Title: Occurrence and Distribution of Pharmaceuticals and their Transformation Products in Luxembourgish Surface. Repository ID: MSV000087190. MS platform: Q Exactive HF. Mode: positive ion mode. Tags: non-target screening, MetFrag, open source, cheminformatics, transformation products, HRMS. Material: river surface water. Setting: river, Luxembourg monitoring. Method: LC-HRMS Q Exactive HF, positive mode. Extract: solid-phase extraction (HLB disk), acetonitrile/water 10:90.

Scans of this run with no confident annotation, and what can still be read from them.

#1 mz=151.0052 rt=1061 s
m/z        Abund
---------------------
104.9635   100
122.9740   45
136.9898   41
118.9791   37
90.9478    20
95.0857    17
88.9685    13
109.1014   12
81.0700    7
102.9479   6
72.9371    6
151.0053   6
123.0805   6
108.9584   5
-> Reads as inorganic or metal-containing ion. (p = 0.80)

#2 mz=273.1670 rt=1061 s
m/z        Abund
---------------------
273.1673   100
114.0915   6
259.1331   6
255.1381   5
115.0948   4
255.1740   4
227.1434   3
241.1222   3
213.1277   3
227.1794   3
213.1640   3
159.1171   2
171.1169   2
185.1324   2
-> Fragments with one fitting formula: 171.1169 C13H15+, 159.1171 C12H15+, 114.0915 C6H12NO+. No confident formula. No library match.

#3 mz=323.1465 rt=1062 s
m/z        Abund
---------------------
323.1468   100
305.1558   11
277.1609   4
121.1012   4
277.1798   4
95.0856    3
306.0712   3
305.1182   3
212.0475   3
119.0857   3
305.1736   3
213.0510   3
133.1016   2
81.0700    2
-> Fragments: 133.1016 C10H13+, 121.1012 C9H13+, 119.0857 C9H11+, 95.0856 C7H11+. Ion C15H24NaO6+, likely [M+Na]+ of C15H24O6; structure open.
